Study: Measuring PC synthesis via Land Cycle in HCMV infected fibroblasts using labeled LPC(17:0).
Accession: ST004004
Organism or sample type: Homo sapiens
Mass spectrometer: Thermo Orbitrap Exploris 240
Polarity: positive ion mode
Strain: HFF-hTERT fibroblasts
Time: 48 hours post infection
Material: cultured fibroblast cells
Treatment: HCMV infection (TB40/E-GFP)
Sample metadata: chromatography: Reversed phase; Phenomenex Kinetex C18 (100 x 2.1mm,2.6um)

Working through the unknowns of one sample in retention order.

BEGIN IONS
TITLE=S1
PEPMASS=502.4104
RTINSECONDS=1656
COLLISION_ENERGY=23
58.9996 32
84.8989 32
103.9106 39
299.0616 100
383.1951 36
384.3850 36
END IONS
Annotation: Reads as siloxane background ion. This scan alone may not settle the call. Estimated probability 0.93. The spectrum may be mixed.

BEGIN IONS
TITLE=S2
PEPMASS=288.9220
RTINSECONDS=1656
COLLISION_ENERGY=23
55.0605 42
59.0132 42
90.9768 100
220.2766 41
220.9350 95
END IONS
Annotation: Reads as inorganic or metal-containing ion. This scan alone may not settle the call. Estimated probability 0.78.

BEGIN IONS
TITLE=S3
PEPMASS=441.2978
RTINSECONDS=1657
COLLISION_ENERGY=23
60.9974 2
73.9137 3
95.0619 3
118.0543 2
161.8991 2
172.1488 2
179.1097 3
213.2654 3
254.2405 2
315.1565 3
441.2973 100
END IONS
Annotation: Best ion formula, uncertain: C26H42NaO4+. This ion alone may not settle the call. The spectrum may be mixed.

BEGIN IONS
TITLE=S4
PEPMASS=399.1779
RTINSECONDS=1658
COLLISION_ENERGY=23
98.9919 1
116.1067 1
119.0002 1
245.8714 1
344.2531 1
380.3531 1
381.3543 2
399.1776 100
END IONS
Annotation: Best ion formula, uncertain: C21H28NaO6+. This ion alone may not settle the call.

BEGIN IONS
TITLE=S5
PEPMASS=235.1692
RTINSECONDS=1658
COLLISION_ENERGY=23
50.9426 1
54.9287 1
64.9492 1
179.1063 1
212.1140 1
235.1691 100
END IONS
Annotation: Best ion formula, uncertain: C15H23O2+.

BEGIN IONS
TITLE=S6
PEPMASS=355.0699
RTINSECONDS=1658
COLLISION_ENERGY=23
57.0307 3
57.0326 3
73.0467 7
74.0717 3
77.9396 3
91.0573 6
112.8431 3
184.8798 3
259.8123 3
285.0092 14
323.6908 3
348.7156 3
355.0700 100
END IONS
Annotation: Reads as siloxane background ion. This scan alone may not settle the call. Estimated probability 0.93.

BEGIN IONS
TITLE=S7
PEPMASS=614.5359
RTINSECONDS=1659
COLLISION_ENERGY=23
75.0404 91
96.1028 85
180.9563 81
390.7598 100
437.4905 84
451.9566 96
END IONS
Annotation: Best ion formula, uncertain: C36H72NO6+. This scan alone may not settle the call. Much of the strong signal is not assigned to this ion.

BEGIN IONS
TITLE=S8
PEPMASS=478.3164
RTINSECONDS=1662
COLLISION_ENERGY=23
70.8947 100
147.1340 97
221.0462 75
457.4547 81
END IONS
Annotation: Best ion formula, uncertain: C27H44NO6+. This scan alone may not settle the call. Much of the strong signal is not assigned to this ion. The spectrum may be mixed.

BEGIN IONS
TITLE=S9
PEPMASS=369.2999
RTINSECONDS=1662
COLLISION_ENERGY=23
57.0699 10 C4H9+
81.0697 5 C6H9+
99.0804 7 C6H11O+
109.1013 3 C8H13+
127.1116 27 C8H15O+
161.8000 2
327.0795 3
369.2998 100 C22H41O4+ (precursor)
END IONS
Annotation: Best ion formula, uncertain: C22H41O4+.

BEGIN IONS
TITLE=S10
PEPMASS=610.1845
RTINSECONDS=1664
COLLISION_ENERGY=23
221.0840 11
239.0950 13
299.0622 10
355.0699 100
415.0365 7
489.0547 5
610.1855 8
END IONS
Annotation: Reads as siloxane background ion. Estimated probability 0.95.

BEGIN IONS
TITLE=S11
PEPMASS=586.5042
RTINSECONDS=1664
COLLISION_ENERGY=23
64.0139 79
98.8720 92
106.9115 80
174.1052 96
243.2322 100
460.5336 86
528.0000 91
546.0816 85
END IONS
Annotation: Best ion formula, uncertain: C34H68NO6+. This scan alone may not settle the call. Much of the strong signal is not assigned to this ion.

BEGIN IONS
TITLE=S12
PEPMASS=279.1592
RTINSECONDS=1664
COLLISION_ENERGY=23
53.0837 21
71.0855 26 C5H11+
149.0232 100 C8H5O3+
224.2372 24
END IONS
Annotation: C16H23O4+; most likely C16H22O4 as [M+H]+. No structure assigned. Estimated probability 0.71.
Ranked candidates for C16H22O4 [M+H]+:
Octyl hydrogen phthalate, CCCCCCCCOC(=O)c1ccccc1C(=O)O: 0.28
2-Methyl butyl propyl phthalate, CCCOC(=O)c1ccccc1C(=O)OCC(C)CC: 0.06
MEHP, CCCCC(CC)COC(=O)c1ccccc1C(=O)O: 0.06
2-(5-methylheptoxycarbonyl)benzoic acid, CCC(C)CCCCOC(=O)c1ccccc1C(=O)O: 0.04
something else: 0.56

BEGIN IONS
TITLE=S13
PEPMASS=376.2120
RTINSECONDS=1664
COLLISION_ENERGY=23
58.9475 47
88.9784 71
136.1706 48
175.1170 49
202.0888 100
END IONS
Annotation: Best ion formula, uncertain: C21H30NO5+. This ion alone may not settle the call. Much of the strong signal is not assigned to this ion.

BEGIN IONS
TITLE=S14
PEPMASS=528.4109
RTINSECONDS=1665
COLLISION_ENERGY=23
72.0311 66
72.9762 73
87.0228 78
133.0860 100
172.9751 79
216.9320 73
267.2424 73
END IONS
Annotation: Best ion formula, uncertain: C26H58NO9+. This scan alone may not settle the call. Much of the strong signal is not assigned to this ion.

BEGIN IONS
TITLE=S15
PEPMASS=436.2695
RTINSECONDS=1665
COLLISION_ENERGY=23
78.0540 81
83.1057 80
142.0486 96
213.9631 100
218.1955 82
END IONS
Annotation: Best ion formula, uncertain: C24H38NO6+. This scan alone may not settle the call. Much of the strong signal is not assigned to this ion.

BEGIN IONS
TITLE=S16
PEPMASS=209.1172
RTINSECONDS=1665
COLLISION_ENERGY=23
135.0804 80 C9H11O+ loss of C3H6O2
149.0232 4
209.1172 100 C12H17O3+ (precursor)
END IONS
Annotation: C12H17O3+; most likely C12H16O3 as [M+H]+. No structure assigned. Estimated probability 0.77.

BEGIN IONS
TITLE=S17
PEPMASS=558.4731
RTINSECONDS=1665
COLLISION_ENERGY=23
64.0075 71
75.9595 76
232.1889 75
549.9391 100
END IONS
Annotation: Best ion formula, uncertain: C32H64NO6+. This scan alone may not settle the call. Much of the strong signal is not assigned to this ion.

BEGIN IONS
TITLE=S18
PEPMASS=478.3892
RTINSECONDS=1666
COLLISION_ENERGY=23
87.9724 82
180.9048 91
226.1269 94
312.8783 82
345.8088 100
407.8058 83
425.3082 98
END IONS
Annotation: Best ion formula, uncertain: C29H52NO4+. This scan alone may not settle the call. Much of the strong signal is not assigned to this ion.

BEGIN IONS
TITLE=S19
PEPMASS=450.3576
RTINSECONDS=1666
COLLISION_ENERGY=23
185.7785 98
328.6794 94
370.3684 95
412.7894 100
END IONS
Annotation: Best ion formula, uncertain: C27H48NO4+. Much of the strong signal is not assigned to this ion.

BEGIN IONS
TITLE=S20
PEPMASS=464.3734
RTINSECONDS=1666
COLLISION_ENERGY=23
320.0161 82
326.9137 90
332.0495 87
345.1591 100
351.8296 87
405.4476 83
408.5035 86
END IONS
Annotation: Best ion formula, uncertain: C28H50NO4+. This scan alone may not settle the call. Much of the strong signal is not assigned to this ion. The spectrum may be mixed.

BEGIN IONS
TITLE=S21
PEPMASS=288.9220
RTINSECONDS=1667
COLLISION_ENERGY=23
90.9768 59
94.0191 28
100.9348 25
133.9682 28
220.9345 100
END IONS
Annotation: Reads as inorganic or metal-containing ion. Estimated probability 0.65.

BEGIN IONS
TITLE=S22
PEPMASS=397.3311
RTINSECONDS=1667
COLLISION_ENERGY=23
56.9977 7 C2HO2+
81.0699 11 C6H9+
127.1115 14 C8H15O+
155.1427 17 C10H19O+
178.0825 7
288.2921 8
397.3315 100 C24H45O4+ (precursor)
END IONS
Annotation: Best ion formula, uncertain: C24H45O4+. Estimated probability 0.87.
Ranked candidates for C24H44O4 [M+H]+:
CCCCC(CC)C(=O)OCC1CCC(COC(=O)C(CC)CCCC)CC1: 0.12
something else: 0.88

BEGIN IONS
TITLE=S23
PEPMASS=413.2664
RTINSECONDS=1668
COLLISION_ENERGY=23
60.9269 1
189.0156 1 C8H6NaO4+
195.9530 1
301.1413 7 C16H22NaO4+
331.0608 1
365.8263 1
413.2660 100 C24H38NaO4+ (precursor)
END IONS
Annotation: Tentatively Dioctyl Phthalate, CCCCCCCCOC(=O)c1ccccc1C(=O)OCCCCCCCC or a related isomer (C24H38O4, [M+Na]+). Estimated probability 0.61.
Ranked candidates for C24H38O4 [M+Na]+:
Dioctyl Phthalate, CCCCCCCCOC(=O)c1ccccc1C(=O)OCCCCCCCC: 0.61
Diisooctyl phthalate, CC(C)CCCCCOC(=O)c1ccccc1C(=O)OCCCCCC(C)C: 0.09
something else: 0.30

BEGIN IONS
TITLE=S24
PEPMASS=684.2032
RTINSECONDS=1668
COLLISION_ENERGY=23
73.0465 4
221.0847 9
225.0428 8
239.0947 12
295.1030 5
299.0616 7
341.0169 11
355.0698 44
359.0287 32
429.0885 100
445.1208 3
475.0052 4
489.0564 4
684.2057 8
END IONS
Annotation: Reads as siloxane background ion. Estimated probability 0.95.

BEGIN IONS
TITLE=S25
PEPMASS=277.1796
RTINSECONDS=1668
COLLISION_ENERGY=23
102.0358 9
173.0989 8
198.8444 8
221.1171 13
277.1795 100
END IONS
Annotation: Best ion formula, uncertain: C17H25O3+.

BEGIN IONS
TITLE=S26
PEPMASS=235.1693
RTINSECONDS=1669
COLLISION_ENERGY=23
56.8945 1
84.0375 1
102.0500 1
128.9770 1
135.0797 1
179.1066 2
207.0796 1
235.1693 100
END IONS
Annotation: Composition C15H23O2+; not identified further.

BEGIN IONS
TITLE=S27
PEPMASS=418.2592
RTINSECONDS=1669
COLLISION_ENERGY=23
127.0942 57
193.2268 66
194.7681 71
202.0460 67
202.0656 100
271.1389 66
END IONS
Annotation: Best ion formula, uncertain: C24H36NO5+. This scan alone may not settle the call. Much of the strong signal is not assigned to this ion.

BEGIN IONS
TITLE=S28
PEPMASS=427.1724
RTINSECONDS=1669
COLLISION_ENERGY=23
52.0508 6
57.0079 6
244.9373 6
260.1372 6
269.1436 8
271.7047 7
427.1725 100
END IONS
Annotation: Best ion formula, uncertain: C22H28NaO7+. This ion alone may not settle the call.

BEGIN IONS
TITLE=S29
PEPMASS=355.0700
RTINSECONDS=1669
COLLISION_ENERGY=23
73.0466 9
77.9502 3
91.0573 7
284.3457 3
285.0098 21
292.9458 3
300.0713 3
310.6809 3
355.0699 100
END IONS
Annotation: Reads as siloxane background ion. Estimated probability 0.95.
